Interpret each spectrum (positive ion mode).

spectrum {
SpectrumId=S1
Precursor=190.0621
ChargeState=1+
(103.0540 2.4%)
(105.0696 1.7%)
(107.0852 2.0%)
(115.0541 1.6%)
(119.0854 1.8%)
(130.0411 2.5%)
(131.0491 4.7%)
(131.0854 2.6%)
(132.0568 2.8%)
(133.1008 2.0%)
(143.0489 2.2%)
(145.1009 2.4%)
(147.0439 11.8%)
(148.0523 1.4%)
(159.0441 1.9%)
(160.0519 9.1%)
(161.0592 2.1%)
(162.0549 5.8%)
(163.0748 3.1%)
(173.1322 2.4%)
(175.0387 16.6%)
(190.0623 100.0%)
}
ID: Reads as calcium adduct ion (CaC5H14N2O3+). Estimated probability 0.51. RT 192 s.

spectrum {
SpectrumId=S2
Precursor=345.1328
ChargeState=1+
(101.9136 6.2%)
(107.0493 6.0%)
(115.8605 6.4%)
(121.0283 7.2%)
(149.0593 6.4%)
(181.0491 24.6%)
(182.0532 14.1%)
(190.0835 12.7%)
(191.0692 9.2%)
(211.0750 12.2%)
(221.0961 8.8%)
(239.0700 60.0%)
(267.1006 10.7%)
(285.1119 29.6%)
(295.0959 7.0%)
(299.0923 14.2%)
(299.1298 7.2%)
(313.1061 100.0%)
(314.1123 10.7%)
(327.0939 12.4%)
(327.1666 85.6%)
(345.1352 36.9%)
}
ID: Precursor loses CH4O to 313.1061, C2H6O to 299.0923, C2H4O2 to 285.1119. Tentative composition C19H21O6+. Estimated probability 0.83. RT 200 s.

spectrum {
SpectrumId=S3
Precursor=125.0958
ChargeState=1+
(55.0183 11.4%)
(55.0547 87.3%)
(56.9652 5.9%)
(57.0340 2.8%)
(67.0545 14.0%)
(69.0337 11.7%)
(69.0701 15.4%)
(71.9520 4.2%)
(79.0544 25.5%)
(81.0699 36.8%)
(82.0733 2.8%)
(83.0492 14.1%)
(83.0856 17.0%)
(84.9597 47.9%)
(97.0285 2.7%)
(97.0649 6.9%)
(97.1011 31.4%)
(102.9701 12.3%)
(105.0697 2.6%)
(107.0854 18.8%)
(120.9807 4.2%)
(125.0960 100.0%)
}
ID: Precursor loses H2O to 107.0854, CO to 97.1011, C2H2O to 83.0856, C2H6O to 79.0544. Main product ions: 97.1011 C7H13+, 81.0699 C6H9+, 79.0544 C6H7+, 55.0547 C4H7+. Likely formula C8H12O ([M+H]+, ion C8H13O+). Estimated probability 0.79. RT 195 s.

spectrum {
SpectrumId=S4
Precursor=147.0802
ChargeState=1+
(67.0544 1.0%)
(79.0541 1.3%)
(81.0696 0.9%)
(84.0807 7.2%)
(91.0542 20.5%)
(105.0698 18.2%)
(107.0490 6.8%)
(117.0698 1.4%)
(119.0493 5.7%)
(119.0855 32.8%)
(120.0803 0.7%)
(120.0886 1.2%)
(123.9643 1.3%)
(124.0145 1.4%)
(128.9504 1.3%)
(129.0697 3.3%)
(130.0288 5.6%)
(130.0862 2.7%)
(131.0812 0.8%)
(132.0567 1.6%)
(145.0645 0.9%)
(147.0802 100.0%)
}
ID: Precursor loses H2O to 129.0697, CO to 119.0855, C2H4 to 119.0493, C2H2O to 105.0698. By mass alone: 119.0855 C9H11+, 107.0490 C7H7O+, 105.0698 C8H9+, 91.0542 C7H7+, 84.0807 C5H10N+. No confident formula. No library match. RT 200 s.

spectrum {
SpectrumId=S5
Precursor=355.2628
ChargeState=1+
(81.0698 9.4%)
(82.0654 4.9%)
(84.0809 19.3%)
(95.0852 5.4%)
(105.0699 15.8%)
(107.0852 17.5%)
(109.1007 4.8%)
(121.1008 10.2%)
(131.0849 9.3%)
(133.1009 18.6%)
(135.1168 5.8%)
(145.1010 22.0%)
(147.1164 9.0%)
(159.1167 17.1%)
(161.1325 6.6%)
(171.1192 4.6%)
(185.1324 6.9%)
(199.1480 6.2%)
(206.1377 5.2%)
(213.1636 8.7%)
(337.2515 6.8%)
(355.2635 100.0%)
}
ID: Precursor loses H2O to 337.2515. By mass alone: 159.1167 C12H15+, 145.1010 C11H13+, 133.1009 C10H13+, 107.0852 C8H11+, 84.0809 C5H10N+. No confident formula. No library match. RT 201 s.

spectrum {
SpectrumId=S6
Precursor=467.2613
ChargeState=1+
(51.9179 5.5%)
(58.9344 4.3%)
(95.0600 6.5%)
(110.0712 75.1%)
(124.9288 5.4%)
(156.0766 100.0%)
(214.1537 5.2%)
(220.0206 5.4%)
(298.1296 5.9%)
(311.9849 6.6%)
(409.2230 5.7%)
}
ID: Tentative composition C23H40NaO8+. A better scan would help confirm this. Estimated probability 0.77. RT 204 s.

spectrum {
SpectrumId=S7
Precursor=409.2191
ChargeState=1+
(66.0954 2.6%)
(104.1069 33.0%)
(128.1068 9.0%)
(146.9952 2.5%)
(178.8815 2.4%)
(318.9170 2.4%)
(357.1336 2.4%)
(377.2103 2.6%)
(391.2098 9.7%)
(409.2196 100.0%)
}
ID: Precursor loses H2O to 391.2098. Tentative composition C20H34NaO7+. A better scan would help confirm this. RT 197 s.

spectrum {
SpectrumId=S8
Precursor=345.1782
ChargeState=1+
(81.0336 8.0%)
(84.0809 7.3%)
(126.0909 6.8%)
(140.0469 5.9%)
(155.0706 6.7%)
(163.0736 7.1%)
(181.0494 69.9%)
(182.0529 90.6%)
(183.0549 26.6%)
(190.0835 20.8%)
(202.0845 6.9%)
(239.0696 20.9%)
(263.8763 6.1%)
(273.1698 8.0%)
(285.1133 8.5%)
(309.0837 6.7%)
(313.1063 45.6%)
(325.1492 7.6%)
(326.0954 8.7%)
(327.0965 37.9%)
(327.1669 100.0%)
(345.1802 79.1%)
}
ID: By mass alone: 155.0706 C8H11O3+, 126.0909 C7H12NO+, 84.0809 C5H10N+, 81.0336 C5H5O+. No confident formula. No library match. RT 208 s.

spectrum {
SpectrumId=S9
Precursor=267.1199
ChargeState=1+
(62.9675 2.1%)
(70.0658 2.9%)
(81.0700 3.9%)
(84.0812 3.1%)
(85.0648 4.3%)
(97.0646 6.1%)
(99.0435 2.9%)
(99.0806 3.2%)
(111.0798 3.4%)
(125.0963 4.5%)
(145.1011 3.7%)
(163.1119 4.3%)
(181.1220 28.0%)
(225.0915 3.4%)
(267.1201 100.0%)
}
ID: By mass alone: 125.0963 C8H13O+, 99.0806 C6H11O+, 97.0646 C6H9O+, 85.0648 C5H9O+, 81.0700 C6H9+. No confident formula. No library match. RT 202 s.

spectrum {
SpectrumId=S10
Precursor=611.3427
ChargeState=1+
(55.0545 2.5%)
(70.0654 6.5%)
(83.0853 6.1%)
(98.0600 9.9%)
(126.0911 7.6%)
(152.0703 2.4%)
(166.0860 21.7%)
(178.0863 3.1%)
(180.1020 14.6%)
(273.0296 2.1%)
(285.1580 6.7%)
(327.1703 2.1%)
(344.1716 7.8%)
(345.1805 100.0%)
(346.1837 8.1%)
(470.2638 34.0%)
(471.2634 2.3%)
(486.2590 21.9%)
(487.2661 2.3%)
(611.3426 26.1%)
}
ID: Likely formula C33H46N4O7 ([M+H]+, ion C33H47N4O7+). Likely class: Tetrapyrroles and derivatives. Estimated probability 0.86. RT 206 s.
Candidates for C33H46N4O7 [M+H]+, with the chance of each: CCC1C(C=C2NC(Cc3[nH]c(CC4NC(=O)C(C(C)O)=C4C)c(C)c3CCC(=O)O)=C(CCC(=O)O)C2C)NC(=O)C1C (0.09) | CCC1C(CC2=NC(Cc3[nH]c(CC4NC(=O)C(CCO)=C4C)c(C)c3CCC(=O)O)C(CCC(=O)O)=C2C)NC(=O)C1C (in silico) (0.07) | CCC1=C(C)C(Cc2[nH]c(Cc3[nH]c(CC4NC(=O)C(C)C4CCO)c(C)c3CCC(=O)O)c(CCC(=O)O)c2C)NC1=O (in silico) (0.04) | not listed (0.80)

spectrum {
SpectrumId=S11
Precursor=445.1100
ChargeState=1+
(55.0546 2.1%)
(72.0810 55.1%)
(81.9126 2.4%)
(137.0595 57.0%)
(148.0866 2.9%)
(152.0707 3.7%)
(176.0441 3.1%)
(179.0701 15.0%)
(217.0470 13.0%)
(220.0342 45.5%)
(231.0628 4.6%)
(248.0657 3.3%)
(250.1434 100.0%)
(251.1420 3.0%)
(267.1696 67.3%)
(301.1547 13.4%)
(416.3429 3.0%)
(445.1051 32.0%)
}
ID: Composition C20H22NaO10+; not identified further. A better scan would help confirm this. Some main peaks are unassigned, so the spectrum may be mixed. RT 200 s.

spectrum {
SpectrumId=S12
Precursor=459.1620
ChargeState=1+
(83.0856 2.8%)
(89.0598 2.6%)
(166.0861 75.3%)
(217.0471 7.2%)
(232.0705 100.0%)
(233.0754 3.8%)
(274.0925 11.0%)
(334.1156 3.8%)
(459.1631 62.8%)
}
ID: [M+Na]+ of C22H28O9; best candidate, uncertain: COc1cc(C(O)C(CO)Oc2c(OC)cc(C=CCO)cc2OC)cc(OC)c1O. Estimated probability 0.53. RT 196 s.
Candidates for C22H28O9 [M+Na]+, with the chance of each: COc1cc(C(O)C(CO)Oc2c(OC)cc(C=CCO)cc2OC)cc(OC)c1O (0.53) | not listed (0.47)

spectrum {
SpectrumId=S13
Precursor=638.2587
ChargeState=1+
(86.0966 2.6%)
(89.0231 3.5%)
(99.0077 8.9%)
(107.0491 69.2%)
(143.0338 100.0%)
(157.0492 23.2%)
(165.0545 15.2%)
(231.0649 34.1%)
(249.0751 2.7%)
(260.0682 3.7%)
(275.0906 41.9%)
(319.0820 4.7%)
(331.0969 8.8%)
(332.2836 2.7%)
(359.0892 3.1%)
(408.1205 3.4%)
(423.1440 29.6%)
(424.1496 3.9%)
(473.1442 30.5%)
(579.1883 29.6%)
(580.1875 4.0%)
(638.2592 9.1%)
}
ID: By mass alone: 143.0338 C6H7O4+, 107.0491 C7H7O+, 99.0077 C4H3O3+. No confident formula. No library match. RT 192 s.

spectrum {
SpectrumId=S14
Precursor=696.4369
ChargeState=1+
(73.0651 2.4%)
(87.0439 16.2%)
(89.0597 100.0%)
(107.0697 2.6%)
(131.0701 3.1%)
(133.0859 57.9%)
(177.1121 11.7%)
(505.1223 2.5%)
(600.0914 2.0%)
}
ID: [M+NH4]+ of C30H62O16; best candidate, uncertain: HO-PEG15-OH, OCCOCCOCCOCCOCCOCCOCCOCCOCCOCCOCCOCCOCCOCCOCCO. Likely class: Organooxygen compounds. Estimated probability 0.54. RT 191 s.
Candidates for C30H62O16 [M+NH4]+, with the chance of each: HO-PEG15-OH, OCCOCCOCCOCCOCCOCCOCCOCCOCCOCCOCCOCCOCCOCCOCCO (0.54) | not listed (0.46)

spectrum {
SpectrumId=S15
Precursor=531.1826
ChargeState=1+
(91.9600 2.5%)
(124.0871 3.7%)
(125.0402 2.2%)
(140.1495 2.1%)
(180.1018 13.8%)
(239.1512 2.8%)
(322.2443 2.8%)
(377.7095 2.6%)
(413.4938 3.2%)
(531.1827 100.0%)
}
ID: Tentative composition C25H32NaO11+. A better scan would help confirm this. RT 205 s.

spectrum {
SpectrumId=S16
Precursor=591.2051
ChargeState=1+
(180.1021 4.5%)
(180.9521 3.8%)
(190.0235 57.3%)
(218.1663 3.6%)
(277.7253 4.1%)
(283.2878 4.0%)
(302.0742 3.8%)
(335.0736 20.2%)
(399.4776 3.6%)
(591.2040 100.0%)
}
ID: Tentative composition C27H36NaO13+. A better scan would help confirm this. Estimated probability 0.73. RT 192 s.

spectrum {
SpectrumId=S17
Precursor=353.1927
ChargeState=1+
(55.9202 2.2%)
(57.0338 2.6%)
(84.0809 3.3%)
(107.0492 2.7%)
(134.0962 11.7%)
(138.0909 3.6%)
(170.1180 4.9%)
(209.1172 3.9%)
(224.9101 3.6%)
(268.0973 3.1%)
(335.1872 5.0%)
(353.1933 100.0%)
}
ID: By mass alone: 170.1180 C9H16NO2+, 138.0909 C8H12NO+, 134.0962 C9H12N+, 107.0492 C7H7O+, 84.0809 C5H10N+. No confident formula. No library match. RT 197 s.

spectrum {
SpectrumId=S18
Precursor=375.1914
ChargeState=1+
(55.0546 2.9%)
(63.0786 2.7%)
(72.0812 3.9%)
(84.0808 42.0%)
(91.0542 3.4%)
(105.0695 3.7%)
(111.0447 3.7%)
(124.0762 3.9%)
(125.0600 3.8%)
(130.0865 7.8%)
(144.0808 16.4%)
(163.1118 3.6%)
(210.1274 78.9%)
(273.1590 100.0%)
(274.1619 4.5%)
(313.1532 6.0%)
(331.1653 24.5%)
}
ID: Tentative composition C20H27N2O5+. Estimated probability 0.67. RT 203 s.

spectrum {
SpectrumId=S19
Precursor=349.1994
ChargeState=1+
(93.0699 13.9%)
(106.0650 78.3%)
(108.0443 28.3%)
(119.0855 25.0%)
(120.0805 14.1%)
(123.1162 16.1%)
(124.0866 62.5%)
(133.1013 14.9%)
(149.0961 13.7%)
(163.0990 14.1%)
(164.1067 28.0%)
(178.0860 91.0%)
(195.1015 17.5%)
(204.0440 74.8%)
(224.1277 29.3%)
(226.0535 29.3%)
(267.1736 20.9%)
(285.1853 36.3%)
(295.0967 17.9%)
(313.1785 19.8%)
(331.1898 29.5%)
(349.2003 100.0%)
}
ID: Precursor loses H2O to 331.1898, 2 H2O to 313.1785. By mass alone: 164.1067 C10H14NO+, 124.0866 C6H10N3+, 119.0855 C9H11+, 108.0443 C6H6NO+, 106.0650 C7H8N+. No confident formula. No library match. RT 207 s.

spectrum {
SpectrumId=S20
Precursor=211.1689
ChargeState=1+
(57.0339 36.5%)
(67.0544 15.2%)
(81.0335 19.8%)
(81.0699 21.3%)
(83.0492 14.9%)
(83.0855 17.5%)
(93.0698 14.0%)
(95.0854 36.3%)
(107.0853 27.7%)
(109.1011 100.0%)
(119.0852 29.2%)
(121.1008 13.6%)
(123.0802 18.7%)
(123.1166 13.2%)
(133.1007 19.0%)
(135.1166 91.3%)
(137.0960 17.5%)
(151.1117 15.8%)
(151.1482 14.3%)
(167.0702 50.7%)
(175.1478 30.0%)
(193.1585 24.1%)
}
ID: Precursor loses H2O to 193.1585, 2 H2O to 175.1478, C2H4O2 to 151.1482. Likely formula C13H22O2 ([M+H]+, ion C13H23O2+). Estimated probability 0.81. RT 196 s.

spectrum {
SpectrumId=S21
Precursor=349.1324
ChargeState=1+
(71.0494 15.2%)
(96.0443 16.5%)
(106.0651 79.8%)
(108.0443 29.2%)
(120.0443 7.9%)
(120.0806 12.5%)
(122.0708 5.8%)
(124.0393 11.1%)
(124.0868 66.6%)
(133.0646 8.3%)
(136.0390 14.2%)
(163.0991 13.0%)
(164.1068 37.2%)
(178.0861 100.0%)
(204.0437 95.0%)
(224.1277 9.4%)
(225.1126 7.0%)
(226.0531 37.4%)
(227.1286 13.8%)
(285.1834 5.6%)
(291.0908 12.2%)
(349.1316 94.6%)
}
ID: [M+H]+ of C16H20N4O3S; a weak lead is Cc1cc(C)nc(NS(=O)(=O)c2ccc(NC(=O)C(C)C)cc2)n1 or something close to it. Likely class: Benzene and substituted derivatives. Estimated probability 0.51. RT 209 s.

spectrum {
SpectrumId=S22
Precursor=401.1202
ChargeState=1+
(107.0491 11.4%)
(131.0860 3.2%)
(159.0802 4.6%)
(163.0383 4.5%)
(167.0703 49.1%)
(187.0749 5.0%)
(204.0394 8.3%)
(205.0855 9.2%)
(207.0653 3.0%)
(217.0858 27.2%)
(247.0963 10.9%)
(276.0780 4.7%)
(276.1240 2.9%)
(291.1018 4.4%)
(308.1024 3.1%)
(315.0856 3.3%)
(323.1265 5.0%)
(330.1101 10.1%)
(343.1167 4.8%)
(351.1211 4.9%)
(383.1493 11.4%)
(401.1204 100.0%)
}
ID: Likely metal adduct ion. Estimated probability 0.50. RT 195 s.

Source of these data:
Source: Homo sapiens
Instrument: Q Exactive
Sample: extract: ethanol-water (9:1); time: visit 1; material: stool; treatment: sleep restriction/sleep loss; method: C18 reverse phase, positive mode, Q Exactive
Title: ONR Primary - Stool
